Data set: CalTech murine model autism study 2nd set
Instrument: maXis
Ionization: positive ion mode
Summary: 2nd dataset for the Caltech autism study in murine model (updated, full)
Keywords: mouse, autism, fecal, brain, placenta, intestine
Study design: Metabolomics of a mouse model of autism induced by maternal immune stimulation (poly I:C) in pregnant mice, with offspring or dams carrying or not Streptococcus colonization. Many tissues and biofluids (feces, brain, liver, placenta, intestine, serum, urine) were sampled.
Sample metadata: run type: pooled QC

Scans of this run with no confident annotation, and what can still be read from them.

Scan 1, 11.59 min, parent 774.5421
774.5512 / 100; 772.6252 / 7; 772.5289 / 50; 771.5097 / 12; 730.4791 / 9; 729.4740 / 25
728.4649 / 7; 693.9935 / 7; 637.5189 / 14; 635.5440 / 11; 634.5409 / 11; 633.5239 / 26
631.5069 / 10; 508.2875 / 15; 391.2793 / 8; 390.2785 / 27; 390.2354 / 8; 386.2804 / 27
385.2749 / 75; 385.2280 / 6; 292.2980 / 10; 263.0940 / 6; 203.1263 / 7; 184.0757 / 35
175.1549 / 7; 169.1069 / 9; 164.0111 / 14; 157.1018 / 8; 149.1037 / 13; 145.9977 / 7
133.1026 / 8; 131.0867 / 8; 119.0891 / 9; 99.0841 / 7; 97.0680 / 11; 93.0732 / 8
Best ion formula, uncertain: C45H77NO7P+. Likely class: Glycerophospholipids. (p = 0.83).
Peak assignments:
131.0867 = C10H11+
133.1026 = C10H13+
157.1018 = C12H13+
164.0111 = C4H7NO4P+
508.2875 = C27H43NO6P+
635.5440 = C43H71O3+
774.5512 = C45H77NO7P+ (precursor)

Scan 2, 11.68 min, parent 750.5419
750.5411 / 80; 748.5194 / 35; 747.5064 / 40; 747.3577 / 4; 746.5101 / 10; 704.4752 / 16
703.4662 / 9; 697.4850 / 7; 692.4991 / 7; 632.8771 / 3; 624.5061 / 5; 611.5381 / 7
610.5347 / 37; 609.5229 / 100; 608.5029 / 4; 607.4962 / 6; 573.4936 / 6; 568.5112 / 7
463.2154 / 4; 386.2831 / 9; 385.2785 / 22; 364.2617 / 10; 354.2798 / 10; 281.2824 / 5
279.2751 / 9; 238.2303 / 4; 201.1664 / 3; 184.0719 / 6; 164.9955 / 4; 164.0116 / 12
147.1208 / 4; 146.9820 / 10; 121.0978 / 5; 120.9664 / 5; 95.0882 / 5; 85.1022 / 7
Best ion formula, uncertain: C43H77NO7P+. A better scan would help confirm this. (p = 0.66).
Peak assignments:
85.1022 = C6H13+
164.0116 = C4H7NO4P+
364.2617 = C18H39NO4P+
573.4936 = C37H65O4+
610.5347 = C37H73NO3P+
750.5411 = C43H77NO7P+ (precursor)

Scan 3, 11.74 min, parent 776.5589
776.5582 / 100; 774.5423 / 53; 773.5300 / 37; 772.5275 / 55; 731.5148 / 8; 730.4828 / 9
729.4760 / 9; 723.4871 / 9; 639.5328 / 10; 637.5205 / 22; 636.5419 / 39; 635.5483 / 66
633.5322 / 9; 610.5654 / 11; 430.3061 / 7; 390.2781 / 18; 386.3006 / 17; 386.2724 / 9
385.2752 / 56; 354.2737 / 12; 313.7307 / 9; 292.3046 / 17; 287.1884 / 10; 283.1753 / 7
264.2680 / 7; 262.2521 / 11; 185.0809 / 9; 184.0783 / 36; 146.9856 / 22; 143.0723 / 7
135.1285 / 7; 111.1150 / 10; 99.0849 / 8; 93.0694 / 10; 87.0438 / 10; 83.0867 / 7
Probably PE O-40:7, C45H78NO7P, as [M+H]+. (p = 0.71).
Peak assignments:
83.0867 = C6H11+
87.0438 = C4H7O2+
93.0694 = C7H9+
143.0723 = C7H11O3+
146.9856 = C4H4O4P+
184.0783 = C12H10NO+
264.2680 = C18H34N+
292.3046 = C20H38N+
635.5483 = C43H71O3+
731.5148 = C43H72O7P+ (loss of C2H7N)
776.5582 = C45H79NO7P+ (precursor)

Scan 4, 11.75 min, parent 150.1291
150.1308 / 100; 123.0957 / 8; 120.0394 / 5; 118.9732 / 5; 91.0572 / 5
The ion is C10H16N+. A better scan would help confirm this.

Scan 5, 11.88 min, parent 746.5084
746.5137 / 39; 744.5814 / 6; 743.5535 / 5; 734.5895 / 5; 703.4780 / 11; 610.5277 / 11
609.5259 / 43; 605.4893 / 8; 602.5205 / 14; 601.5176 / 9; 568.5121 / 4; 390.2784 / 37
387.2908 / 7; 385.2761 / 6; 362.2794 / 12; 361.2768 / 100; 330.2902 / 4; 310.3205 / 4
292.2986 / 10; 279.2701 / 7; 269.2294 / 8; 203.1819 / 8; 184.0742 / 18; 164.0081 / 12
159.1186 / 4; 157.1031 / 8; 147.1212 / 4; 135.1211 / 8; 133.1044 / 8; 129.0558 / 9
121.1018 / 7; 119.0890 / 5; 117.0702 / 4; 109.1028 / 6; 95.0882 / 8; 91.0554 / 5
Best ion formula, uncertain: C43H73NO7P+. A better scan would help confirm this. (p = 0.66).
Peak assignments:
91.0554 = C7H7+
109.1028 = C8H13+
117.0702 = C9H9+
121.1018 = C9H13+
129.0558 = C6H9O3+
157.1031 = C12H13+
184.0742 = C5H15NO4P+
203.1819 = C15H23+
269.2294 = C20H29+
279.2701 = C19H35O+
361.2768 = C23H37O3+
387.2908 = C25H39O3+
568.5121 = C38H66NO2+
602.5205 = C38H68NO4+
703.4780 = C41H68O7P+ (loss of C2H5N)
746.5137 = C43H73NO7P+ (precursor)

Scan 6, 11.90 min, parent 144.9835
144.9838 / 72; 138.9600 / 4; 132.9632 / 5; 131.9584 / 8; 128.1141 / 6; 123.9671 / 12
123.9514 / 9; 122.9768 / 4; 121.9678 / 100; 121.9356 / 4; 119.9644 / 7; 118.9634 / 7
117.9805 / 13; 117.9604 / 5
Reads as inorganic or metal-containing ion. (p = 0.80)

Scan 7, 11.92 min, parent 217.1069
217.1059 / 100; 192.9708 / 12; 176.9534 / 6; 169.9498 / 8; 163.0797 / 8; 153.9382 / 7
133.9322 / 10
Reads as inorganic or metal-containing ion. A better scan would help confirm this. (p = 0.73)

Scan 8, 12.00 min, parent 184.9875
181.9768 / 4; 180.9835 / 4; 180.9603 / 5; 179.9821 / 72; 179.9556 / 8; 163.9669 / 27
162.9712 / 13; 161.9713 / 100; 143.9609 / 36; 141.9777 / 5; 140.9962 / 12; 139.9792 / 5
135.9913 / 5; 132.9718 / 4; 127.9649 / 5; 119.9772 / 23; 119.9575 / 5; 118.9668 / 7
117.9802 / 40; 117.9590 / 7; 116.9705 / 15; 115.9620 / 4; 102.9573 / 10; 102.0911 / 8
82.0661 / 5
Reads as inorganic or metal-containing ion. (p = 0.80)

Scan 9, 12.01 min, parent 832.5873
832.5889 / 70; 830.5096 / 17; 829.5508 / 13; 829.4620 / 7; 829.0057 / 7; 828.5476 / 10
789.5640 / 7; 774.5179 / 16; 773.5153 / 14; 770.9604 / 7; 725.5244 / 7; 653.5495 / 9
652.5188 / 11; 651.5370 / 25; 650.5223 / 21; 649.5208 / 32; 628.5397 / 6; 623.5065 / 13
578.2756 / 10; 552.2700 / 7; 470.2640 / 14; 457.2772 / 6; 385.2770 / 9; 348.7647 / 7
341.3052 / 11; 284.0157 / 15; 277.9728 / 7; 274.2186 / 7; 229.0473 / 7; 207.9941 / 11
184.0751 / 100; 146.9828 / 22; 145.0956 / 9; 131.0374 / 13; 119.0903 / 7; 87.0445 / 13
Ion C48H83NO8P+, likely [M+H]+ of C48H82NO8P; structure open. (p = 0.75).
Peak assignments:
87.0445 = C4H7O2+
184.0751 = C5H15NO4P+
229.0473 = C6H14O7P+
274.2186 = C18H28NO+
341.3052 = C21H41O3+
725.5244 = C41H74O8P+
773.5153 = C45H74O8P+ (loss of C3H9N)
774.5179 = C44H73NO8P+ (loss of C4H10)
832.5889 = C48H83NO8P+ (precursor)

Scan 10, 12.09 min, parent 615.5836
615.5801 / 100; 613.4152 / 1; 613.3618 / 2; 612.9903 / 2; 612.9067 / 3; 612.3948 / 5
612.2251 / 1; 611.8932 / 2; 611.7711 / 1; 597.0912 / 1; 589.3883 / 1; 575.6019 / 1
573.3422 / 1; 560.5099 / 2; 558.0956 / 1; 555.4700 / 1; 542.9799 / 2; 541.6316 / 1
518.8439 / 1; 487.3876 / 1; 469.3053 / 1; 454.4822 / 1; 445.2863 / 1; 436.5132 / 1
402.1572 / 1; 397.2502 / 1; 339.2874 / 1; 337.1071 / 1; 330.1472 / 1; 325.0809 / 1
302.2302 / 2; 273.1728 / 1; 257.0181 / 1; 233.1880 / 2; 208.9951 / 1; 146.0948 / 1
Best ion formula, uncertain: C38H76N2NaO2+. Another ion of the same compound would help confirm this.

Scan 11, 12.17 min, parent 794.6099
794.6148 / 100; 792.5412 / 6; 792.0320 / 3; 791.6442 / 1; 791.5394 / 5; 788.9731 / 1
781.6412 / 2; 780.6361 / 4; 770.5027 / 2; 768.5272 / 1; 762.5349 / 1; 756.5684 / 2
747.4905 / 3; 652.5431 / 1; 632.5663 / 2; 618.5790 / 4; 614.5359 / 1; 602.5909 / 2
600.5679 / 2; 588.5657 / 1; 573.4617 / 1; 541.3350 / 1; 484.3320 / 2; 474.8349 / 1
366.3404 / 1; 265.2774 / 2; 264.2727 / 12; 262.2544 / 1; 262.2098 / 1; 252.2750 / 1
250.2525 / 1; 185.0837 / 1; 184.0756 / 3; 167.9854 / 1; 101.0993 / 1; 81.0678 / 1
Best ion formula, uncertain: C46H85NO7P+. A better scan would help confirm this.

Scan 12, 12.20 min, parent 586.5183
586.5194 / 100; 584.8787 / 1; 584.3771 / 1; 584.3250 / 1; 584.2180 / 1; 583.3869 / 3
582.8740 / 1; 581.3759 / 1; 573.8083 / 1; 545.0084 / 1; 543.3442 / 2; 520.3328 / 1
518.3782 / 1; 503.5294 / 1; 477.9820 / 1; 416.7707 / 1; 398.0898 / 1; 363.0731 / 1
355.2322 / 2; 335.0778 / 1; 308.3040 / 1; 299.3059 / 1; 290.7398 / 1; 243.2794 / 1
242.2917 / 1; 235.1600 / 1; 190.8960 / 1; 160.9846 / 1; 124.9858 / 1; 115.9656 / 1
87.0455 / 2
The ion is C36H69NNaO3+. Another ion of the same compound would help confirm this.

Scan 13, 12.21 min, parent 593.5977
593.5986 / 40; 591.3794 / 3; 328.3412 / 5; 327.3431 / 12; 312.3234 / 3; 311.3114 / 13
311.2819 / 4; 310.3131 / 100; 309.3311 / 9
Likely CCCCCCCCCCCCCCCCCC(=O)NCCNC(=O)CCCCCCCCCCCCCCCCC or a close isomer (C38H76N2O2, [M+H]+). Likely class: Fatty Acyls. (p = 0.72).
Peak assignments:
309.3311 = C20H41N2+
310.3131 = C20H40NO+
311.3114 = C19H39N2O+
327.3431 = C20H43N2O+
593.5986 = C38H77N2O2+ (precursor)
Candidates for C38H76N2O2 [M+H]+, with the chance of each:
CCCCCCCCCCCCCCCCCC(=O)NCCNC(=O)CCCCCCCCCCCCCCCCC: 0.72
not listed: 0.28

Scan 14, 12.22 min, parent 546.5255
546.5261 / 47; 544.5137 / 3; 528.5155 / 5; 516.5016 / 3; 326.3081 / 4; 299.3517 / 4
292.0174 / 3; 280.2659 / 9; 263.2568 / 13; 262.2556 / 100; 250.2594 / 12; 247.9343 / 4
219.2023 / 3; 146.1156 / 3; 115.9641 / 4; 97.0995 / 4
Ion C36H68NO2+, likely [M+H-H2O]+ of C36H69NO3; structure open. A better scan would help confirm this. (p = 0.79).
Peak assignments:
262.2556 = C18H32N+
280.2659 = C18H34NO+
528.5155 = C36H66NO+ (loss of H2O)
546.5261 = C36H68NO2+ (precursor)

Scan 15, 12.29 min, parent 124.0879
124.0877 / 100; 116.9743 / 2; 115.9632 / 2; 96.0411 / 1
Best ion formula, uncertain: C6H10N3+. A better scan would help confirm this.
